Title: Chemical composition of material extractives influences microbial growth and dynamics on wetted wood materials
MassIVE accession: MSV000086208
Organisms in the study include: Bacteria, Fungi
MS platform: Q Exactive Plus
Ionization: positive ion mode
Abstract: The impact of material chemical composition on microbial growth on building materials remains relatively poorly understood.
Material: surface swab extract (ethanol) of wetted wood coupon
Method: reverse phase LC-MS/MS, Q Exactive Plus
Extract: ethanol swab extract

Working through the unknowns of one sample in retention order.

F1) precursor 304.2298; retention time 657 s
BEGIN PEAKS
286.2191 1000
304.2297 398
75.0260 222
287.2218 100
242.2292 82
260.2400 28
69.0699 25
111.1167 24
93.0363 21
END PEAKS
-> Neutral losses: H2O to 286.2191. Tentative formulas, best first: C19H30NO2+ (score 0.74, explains 67%); C16H34NO2S+ (score 0.26, explains 80%). The first would be C19H29NO2 as [M+H]+. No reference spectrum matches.

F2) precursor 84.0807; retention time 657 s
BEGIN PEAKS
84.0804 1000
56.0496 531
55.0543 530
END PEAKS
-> C5H10N+; most likely C5H9N as [M+H]+. No structure assigned.
Chance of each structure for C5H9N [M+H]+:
- 1,2,3,6-Tetrahydropyridine, C1=CCNCC1, p=0.14
- 2-methyl-1-pyrroline, CC1=NCCC1, p=0.03
- none of these, p=0.83
Peaks:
- m/z 84.0804 precursor
- m/z 56.0496 C3H6N+ loss of C2H4
- m/z 55.0543 C4H7+ loss of CH3N

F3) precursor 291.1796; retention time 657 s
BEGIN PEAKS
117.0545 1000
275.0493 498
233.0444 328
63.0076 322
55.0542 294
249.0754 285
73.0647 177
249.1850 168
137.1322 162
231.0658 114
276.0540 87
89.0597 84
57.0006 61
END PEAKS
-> C14H27O6+; most likely C14H26O6 as [M+H]+. No structure assigned.
Chance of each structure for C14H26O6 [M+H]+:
- CCCCOC(=O)OCCCCOC(=O)OCCCC (in silico), p=0.05
- CC(C)COC(=O)OC(C)C(C)OC(=O)OCC(C)C, p=0.05
- 1-butoxycarbonyloxybutan-2-yl butyl carbonate, CCCCOC(=O)OCC(CC)OC(=O)OCCCC, p=0.03
- 3-butoxycarbonyloxybutan-2-yl butyl carbonate, CCCCOC(=O)OC(C)C(C)OC(=O)OCCCC, p=0.03
- none of these, p=0.84
Peaks:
- m/z 137.1322 C10H17+
- m/z 117.0545 C5H9O3+
- m/z 89.0597 C4H9O2+
- m/z 73.0647 C4H9O+
- m/z 63.0076 CH3O3+
- m/z 55.0542 C4H7+

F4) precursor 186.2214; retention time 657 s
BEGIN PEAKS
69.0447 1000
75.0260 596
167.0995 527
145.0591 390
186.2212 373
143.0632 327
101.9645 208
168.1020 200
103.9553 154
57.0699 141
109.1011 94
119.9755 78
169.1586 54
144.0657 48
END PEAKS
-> Best ion formula, uncertain: C12H28N+. This spectrum alone may not be enough to confirm it. Some main peaks are unassigned, so the spectrum may be mixed.

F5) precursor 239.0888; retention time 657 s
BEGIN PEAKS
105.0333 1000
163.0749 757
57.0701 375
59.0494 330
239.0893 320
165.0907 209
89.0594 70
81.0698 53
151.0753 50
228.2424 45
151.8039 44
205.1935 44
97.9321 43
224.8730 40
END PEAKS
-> Tentatively Lactone G (AA-DEG), O=C1CCCCC(=O)OCCOCCO1 (C10H16O5, [M+Na]+). Another ion of the same compound would help confirm this.
Peaks:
- m/z 239.0893 precursor
- m/z 165.0907 C10H13O2+ loss of H3NaO3
- m/z 163.0749 C10H11O2+ loss of H5NaO3
- m/z 151.0753 C9H11O2+ loss of CH5NaO3
- m/z 105.0333 C7H5O+
- m/z 89.0594 C4H9O2+
- m/z 81.0698 C6H9+
- m/z 59.0494 C3H7O+
- m/z 57.0701 C4H9+

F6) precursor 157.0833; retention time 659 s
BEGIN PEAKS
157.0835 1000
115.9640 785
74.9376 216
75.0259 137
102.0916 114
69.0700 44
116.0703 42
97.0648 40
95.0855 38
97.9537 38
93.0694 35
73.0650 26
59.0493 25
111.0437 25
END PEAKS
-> The ion is C6H14NaO3+. Another ion of the same compound would help confirm this. Some main peaks are unassigned, so the spectrum may be mixed.

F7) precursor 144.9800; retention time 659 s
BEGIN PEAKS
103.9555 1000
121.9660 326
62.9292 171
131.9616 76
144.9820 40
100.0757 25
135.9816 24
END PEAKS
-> Reads as inorganic or metal-containing ion.

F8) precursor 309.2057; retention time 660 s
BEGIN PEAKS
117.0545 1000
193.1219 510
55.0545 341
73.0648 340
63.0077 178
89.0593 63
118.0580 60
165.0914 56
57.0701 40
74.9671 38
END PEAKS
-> C18H29O4+; most likely C18H28O4 as [M+H]+. No structure assigned.
Peaks:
- m/z 193.1219 C12H17O2+
- m/z 165.0914 C10H13O2+
- m/z 117.0545 C5H9O3+
- m/z 73.0648 C4H9O+
- m/z 63.0077 CH3O3+
- m/z 57.0701 C4H9+
- m/z 55.0545 C4H7+
